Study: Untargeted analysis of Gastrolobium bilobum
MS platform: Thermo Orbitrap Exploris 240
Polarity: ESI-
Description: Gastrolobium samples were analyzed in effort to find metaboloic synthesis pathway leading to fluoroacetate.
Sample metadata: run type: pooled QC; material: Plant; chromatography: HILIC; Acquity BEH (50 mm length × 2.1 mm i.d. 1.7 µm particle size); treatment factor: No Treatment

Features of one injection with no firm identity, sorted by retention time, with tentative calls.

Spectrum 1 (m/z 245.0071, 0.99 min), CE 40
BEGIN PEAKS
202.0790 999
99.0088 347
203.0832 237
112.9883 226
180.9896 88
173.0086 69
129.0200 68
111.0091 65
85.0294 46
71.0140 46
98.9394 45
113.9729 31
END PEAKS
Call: Tentative composition C6H10ClO8-. Another ion of the same compound would help confirm this. Some main peaks are unassigned, so the spectrum may be mixed.

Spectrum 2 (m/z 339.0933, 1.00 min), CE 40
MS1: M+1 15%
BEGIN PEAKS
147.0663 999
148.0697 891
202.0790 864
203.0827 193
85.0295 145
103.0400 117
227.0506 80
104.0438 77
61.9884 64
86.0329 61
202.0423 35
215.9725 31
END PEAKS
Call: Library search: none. No formula scored well. By mass alone: 147.0663 C6H11O4-, 103.0400 C4H7O3-, 85.0295 C4H5O2-.

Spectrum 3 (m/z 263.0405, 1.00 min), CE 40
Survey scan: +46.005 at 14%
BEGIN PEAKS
202.0787 999
89.0244 784 [C3H5O3-]
142.9986 574 [C5H3O5-]
112.9882 420 [C4HO4-]
173.0091 359 [C6H5O6- (loss of C3H6O3)]
99.0085 176 [C4H3O3-]
203.0827 160
71.0140 109 [C3H3O2-]
124.9875 48
227.0633 38
135.0320 36
100.9340 34
202.1030 32
133.9753 31
END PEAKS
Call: Tentative composition C9H11O9-. Another ion of the same compound would help confirm this.

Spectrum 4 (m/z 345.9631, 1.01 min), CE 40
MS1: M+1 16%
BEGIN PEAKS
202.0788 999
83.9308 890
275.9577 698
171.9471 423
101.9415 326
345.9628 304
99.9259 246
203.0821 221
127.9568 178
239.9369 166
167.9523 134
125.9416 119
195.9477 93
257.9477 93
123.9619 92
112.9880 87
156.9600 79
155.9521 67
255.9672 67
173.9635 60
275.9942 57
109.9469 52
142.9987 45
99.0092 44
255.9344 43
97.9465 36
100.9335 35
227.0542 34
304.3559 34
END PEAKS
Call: Reads as inorganic or metal-containing ion.

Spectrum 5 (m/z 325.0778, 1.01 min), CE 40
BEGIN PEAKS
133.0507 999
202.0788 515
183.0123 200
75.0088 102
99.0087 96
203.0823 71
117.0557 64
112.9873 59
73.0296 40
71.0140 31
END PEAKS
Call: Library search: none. No formula scored well. By mass alone: 133.0507 C5H9O4-, 117.0557 C5H9O3-, 99.0087 C4H3O3-, 75.0088 C2H3O3-.

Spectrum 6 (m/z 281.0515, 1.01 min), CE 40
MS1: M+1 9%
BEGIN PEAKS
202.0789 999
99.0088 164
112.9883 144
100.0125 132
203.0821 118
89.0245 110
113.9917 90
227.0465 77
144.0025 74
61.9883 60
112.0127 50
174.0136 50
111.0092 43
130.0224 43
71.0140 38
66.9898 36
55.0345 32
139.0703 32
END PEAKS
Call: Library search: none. No formula scored well. By mass alone: 99.0088 C4H3O3-, 89.0245 C3H5O3-.

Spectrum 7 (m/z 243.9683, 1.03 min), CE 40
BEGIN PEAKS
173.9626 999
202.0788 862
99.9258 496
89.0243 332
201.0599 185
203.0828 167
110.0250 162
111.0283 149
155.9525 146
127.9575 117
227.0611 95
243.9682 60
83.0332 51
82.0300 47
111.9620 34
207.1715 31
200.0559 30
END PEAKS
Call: Reads as metal adduct ion. The spectrum may be mixed.

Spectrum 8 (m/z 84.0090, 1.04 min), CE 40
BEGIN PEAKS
40.0194 999 [C2H2N- (loss of CO2)]
84.0093 413 [C3H2NO2- precursor]
78.0477 386
51.9288 320
END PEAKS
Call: Likely formula C3H3NO2 ([M-H]-, ion C3H2NO2-).
Ranked candidates for C3H3NO2 [M-H]-: Cyanoacetic acid, N#CCC(=O)O: 38%; something else: 62%

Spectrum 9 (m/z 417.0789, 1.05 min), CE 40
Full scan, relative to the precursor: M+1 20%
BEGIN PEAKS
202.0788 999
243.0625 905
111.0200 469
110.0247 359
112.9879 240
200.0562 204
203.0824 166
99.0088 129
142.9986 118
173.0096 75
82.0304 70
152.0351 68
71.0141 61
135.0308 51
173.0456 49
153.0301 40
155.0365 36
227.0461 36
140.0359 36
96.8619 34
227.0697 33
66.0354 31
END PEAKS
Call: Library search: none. No formula scored well. By mass alone: 173.0096 C6H5O6-, 152.0351 C7H6NO3-, 142.9986 C5H3O5-, 135.0308 C5H3N4O-, 111.0200 C4H3N2O2-, 110.0247 C5H4NO2-, 99.0088 C4H3O3-, 71.0141 C3H3O2-.

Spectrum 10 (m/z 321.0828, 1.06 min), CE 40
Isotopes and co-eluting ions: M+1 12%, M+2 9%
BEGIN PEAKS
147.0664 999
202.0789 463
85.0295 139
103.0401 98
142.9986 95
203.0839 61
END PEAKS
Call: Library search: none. No formula scored well. By mass alone: 147.0664 C6H11O4-, 142.9986 C5H3O5-, 103.0401 C4H7O3-, 85.0295 C4H5O2-.

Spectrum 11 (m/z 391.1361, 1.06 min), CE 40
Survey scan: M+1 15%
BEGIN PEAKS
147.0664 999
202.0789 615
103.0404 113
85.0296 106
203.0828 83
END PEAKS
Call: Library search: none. No formula scored well. By mass alone: 147.0664 C6H11O4-, 103.0404 C4H7O3-, 85.0296 C4H5O2-.

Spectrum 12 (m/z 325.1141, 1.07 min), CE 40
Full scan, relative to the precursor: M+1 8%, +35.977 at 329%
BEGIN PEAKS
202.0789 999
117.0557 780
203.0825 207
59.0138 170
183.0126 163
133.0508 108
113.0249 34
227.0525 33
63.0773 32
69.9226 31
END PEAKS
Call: Tentative composition C12H21O10-.

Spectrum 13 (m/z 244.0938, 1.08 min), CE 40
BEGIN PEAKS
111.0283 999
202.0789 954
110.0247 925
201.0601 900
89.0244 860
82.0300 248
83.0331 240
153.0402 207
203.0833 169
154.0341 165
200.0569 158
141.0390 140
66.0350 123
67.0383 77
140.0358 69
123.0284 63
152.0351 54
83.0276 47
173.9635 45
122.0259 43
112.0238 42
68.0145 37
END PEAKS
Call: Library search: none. No formula scored well. By mass alone: 140.0358 C6H6NO3-, 110.0247 C5H4NO2-, 89.0244 C3H5O3-, 82.0300 C4H4NO-, 66.0350 C4H4N-. Commonly read as 89.0244 (lactate), though other structures fit. The spectrum may be mixed.

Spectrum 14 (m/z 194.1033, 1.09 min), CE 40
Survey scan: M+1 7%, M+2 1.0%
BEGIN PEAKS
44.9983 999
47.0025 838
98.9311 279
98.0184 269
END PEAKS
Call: Composition C7H16NO5-; not identified further.

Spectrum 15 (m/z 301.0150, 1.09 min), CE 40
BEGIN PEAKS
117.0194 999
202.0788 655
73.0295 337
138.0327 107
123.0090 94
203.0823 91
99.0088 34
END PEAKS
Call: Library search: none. No formula scored well. By mass alone: 117.0194 C4H5O4-, 73.0295 C3H5O2-.
